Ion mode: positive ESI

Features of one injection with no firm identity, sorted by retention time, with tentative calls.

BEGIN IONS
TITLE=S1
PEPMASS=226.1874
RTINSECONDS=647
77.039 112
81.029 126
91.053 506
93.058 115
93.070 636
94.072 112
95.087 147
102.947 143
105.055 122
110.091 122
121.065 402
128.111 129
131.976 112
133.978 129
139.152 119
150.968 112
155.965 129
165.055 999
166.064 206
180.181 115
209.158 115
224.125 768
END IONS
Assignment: Losses from the precursor: NH3 to 209.158, CH2O2 to 180.181.

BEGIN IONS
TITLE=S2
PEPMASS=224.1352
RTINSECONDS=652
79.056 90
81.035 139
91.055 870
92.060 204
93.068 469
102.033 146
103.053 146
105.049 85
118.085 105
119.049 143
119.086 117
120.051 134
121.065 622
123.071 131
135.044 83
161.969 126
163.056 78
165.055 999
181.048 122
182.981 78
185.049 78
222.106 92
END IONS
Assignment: By mass alone: 118.085 C5H12NO2+.

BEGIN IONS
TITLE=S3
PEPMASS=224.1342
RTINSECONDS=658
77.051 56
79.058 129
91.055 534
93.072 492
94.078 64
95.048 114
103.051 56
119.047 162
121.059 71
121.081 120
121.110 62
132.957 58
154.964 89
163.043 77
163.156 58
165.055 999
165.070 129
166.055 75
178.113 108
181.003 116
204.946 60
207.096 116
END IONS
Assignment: Not annotated.

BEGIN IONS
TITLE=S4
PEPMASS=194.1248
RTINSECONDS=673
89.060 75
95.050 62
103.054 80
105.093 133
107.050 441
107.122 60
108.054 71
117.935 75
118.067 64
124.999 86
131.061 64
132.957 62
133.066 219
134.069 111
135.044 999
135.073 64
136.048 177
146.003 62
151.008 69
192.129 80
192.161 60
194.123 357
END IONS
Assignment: By mass alone: 105.093 C5H13O2+.

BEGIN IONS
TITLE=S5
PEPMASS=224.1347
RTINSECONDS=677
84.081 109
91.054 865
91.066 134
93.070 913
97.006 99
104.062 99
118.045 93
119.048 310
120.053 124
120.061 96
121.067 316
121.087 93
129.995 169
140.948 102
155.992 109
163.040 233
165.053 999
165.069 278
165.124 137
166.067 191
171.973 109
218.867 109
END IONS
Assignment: By mass alone: 84.081 C5H10N+.

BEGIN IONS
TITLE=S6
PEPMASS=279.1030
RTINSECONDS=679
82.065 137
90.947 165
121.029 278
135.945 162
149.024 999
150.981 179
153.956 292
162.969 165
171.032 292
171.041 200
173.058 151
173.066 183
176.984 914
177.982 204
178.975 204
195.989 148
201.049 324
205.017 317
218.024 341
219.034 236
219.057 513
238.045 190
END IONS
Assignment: Formula candidates: C13H16ClN4O+ 0.28; C10H19N2O5S+ 0.09.

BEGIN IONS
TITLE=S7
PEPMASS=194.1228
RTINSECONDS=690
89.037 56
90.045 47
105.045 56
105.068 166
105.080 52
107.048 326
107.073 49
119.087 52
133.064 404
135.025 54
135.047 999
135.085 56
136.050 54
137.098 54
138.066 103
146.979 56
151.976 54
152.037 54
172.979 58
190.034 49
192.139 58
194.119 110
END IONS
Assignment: Losses from the precursor: C3H9N to 135.047.

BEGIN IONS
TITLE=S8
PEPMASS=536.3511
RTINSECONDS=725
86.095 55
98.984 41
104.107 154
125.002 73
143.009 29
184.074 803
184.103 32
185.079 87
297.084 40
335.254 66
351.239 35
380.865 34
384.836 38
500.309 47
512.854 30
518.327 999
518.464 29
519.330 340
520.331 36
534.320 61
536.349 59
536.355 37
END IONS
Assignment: By mass alone: 104.107 C5H14NO+, 86.095 C5H12N+.

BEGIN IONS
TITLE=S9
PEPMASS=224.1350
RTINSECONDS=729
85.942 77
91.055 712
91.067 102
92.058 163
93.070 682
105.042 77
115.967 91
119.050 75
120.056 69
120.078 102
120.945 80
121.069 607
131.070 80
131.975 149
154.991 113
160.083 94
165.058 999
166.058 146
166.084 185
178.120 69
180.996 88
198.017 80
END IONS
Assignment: Formula candidates: C9H22NO3S+ 0.09.

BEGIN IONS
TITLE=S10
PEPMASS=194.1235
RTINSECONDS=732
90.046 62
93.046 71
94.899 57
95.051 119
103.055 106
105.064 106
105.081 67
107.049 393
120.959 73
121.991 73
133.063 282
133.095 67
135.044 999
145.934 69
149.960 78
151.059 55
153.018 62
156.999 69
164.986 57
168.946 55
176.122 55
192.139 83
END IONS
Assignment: By mass alone: 105.064 C3H9N2O2+.

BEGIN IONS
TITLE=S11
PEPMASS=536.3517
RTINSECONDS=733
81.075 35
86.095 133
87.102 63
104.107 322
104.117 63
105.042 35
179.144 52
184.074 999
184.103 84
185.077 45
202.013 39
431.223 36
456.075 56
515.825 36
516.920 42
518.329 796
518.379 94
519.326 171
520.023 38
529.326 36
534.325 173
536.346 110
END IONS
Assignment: By mass alone: 104.117 C4H14N3+, 104.107 C5H14NO+, 86.095 C5H12N+.

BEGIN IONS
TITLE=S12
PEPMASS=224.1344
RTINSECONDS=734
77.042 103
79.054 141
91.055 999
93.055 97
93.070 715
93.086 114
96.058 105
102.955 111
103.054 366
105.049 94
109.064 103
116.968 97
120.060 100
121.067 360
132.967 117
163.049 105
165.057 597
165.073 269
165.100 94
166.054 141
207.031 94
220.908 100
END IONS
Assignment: Formula candidates: C9H22NO3S+ 0.23.

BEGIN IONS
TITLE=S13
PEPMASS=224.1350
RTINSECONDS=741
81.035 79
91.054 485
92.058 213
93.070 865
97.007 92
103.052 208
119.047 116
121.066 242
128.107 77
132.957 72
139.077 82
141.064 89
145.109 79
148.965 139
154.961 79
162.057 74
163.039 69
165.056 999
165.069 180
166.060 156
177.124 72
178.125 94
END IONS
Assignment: Formula candidates: C9H22NO3S+ 0.09.

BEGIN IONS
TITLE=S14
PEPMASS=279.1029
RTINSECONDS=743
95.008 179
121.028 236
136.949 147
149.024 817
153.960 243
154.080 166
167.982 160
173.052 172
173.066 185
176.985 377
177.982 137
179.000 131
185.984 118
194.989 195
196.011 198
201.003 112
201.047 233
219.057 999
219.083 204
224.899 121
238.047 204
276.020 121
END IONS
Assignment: Formula candidates: C13H16ClN4O+ 0.35.

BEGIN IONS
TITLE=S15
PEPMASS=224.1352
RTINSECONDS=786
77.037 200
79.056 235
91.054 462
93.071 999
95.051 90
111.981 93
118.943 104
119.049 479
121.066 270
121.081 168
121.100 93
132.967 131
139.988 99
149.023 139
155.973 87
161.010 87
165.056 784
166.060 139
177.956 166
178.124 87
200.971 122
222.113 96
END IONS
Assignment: Unassigned.

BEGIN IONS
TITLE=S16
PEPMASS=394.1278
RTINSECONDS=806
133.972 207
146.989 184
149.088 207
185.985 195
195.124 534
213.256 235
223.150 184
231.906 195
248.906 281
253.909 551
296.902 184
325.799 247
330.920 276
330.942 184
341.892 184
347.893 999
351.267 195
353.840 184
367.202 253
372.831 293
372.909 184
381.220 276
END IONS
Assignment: No annotation.

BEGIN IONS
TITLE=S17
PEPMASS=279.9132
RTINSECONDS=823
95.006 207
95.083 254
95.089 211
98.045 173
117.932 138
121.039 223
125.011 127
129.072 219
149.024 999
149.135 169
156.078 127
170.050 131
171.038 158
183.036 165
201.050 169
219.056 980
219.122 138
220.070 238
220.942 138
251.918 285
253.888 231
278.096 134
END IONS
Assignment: Losses from the precursor: CO to 251.918.

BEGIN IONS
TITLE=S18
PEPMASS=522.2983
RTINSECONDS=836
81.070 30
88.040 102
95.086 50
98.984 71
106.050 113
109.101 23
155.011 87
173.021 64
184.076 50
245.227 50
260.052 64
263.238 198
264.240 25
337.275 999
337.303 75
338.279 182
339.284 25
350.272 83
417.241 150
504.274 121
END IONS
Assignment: By mass alone: 88.040 C3H6NO2+. Formula candidates: C23H45N3O8P+ 0.22.

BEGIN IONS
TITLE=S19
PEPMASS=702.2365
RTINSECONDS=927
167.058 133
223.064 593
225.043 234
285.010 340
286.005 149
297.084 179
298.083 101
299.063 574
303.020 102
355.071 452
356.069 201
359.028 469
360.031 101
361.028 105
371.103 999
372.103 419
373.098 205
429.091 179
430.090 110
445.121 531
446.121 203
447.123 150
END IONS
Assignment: Likely siloxane background ion.

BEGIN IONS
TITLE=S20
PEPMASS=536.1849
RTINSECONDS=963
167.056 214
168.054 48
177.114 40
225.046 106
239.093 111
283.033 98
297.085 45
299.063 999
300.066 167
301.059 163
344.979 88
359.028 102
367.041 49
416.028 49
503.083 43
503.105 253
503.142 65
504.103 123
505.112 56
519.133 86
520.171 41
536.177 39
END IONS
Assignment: Likely siloxane background ion. This scan alone may not settle the call.

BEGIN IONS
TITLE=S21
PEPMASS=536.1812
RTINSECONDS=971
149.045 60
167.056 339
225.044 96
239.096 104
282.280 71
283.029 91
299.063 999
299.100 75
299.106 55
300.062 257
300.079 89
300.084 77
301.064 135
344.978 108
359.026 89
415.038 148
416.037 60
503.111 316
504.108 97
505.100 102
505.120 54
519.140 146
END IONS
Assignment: Likely siloxane background ion.

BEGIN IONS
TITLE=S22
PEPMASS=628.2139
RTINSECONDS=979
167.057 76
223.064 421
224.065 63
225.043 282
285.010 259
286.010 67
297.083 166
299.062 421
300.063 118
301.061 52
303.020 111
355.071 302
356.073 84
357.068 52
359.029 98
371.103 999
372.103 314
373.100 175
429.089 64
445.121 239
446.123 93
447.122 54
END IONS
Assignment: Likely siloxane background ion.
